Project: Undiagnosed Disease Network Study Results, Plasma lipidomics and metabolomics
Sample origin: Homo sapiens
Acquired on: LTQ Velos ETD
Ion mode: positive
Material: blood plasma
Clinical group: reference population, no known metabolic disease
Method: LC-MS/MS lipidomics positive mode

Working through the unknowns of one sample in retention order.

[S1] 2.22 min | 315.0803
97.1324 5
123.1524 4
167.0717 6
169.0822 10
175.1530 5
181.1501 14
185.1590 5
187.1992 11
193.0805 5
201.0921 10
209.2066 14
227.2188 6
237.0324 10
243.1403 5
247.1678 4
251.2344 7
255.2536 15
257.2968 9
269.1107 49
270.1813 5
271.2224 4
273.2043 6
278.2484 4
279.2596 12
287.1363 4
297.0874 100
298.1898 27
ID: Tentative composition C10H16N2NaO8+. This ion alone may not settle the call. Much of the strong signal is not assigned to this ion.

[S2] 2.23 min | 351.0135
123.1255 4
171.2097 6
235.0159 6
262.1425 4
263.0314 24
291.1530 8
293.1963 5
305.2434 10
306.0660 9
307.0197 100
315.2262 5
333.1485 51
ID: Reads as iron adduct ion (FeC12H16O7Na+). A better scan would help confirm this. (p = 0.78)

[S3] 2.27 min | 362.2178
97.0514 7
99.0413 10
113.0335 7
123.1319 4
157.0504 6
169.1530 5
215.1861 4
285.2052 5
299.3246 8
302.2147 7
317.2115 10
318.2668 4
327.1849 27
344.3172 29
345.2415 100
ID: Composition C17H32NO7+; not identified further. A better scan would help confirm this. Much of the strong signal is not assigned to this ion.

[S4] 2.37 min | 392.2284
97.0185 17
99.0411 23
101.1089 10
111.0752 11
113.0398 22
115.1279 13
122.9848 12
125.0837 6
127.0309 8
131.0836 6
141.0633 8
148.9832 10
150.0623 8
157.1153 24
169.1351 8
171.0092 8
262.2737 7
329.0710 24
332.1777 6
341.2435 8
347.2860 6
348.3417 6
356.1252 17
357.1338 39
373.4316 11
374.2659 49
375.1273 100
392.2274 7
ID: Tentative composition C18H34NO8+. A better scan would help confirm this. Much of the strong signal is not assigned to this ion.

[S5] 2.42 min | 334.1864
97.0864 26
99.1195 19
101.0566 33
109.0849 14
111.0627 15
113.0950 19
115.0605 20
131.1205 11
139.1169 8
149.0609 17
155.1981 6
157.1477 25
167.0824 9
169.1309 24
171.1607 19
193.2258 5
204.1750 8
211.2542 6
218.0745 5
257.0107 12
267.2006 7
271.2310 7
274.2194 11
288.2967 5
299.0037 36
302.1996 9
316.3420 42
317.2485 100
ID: Composition C15H28NO7+; not identified further. A better scan would help confirm this. Much of the strong signal is not assigned to this ion.

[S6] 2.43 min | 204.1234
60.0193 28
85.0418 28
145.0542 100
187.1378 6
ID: Tentative composition C9H18NO4+. Much of the strong signal is not assigned to this ion.

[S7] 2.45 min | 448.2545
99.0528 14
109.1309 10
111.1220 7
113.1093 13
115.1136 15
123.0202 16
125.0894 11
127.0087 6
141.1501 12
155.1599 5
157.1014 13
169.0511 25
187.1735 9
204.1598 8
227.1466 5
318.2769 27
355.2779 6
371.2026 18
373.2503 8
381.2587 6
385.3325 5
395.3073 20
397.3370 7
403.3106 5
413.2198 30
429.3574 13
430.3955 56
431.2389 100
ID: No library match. No formula scored well. Fragments with one fitting formula: 169.0511 C9H5N4+, 157.1014 C12H13+.

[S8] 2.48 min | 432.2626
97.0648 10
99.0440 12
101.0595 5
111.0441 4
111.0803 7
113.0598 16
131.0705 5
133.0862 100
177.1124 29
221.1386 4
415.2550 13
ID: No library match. No formula scored well. Fragments with one fitting formula: 133.0862 C6H13O3+, 113.0598 C6H9O2+, 111.0803 C7H11O+, 101.0595 C5H9O2+, 99.0440 C5H7O2+, 97.0648 C6H9O+. Often a marker: 133.0862 (polyethylene glycol unit); isomers are possible.

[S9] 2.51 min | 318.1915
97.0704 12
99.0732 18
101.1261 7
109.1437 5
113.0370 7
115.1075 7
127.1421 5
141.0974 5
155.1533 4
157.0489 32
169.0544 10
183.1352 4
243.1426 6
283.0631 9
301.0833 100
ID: Composition C15H28NO6+; not identified further. A better scan would help confirm this. Much of the strong signal is not assigned to this ion.

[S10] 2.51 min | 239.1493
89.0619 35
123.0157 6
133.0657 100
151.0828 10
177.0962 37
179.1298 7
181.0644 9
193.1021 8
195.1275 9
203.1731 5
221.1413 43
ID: Composition C10H23O6+; not identified further. A better scan would help confirm this. Much of the strong signal is not assigned to this ion.

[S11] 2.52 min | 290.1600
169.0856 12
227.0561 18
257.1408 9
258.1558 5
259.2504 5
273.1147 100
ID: Composition C13H24NO6+; not identified further. A better scan would help confirm this. Much of the strong signal is not assigned to this ion.

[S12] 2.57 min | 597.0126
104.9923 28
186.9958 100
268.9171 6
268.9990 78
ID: Reads as salt cluster ion (C14H21O14Na8+). (p = 0.94)

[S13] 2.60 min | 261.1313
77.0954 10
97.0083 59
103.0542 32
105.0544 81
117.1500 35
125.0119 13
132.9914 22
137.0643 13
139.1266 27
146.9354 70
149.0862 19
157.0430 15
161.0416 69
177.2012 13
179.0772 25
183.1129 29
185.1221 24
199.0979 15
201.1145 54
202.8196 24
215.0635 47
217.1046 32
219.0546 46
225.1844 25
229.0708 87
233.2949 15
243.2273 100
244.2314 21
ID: Composition C10H22NaO6+; not identified further. This ion alone may not settle the call. Much of the strong signal is not assigned to this ion.

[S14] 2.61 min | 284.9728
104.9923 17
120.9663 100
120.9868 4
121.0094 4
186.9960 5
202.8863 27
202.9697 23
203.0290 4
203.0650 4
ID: Likely inorganic or metal-containing ion. (p = 0.80)

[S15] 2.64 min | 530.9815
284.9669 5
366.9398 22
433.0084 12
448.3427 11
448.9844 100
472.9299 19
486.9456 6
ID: Likely inorganic or metal-containing ion. (p = 0.80)

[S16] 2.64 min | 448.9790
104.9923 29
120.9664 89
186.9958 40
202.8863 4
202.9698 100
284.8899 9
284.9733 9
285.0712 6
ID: Likely inorganic or metal-containing ion. (p = 0.80)

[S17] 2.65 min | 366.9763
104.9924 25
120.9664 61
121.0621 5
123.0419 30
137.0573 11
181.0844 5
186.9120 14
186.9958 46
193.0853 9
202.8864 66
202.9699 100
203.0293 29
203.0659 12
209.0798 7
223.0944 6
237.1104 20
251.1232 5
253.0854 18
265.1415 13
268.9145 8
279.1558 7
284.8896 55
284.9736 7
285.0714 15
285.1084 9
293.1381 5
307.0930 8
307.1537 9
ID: Reads as salt cluster ion (C6H12O10PNa4+). (p = 0.72)

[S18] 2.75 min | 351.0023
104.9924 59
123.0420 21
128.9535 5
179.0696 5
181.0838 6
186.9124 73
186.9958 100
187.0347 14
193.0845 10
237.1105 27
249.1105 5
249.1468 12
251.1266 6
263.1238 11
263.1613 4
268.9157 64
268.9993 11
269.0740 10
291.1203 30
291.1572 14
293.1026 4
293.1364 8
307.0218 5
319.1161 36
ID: Reads as salt cluster ion (C8H12O8Na5+). A better scan would help confirm this. (p = 0.95)

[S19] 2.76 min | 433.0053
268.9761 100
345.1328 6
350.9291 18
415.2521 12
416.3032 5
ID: Reads as salt cluster ion (C10H15O10Na6+). A better scan would help confirm this. (p = 0.85)
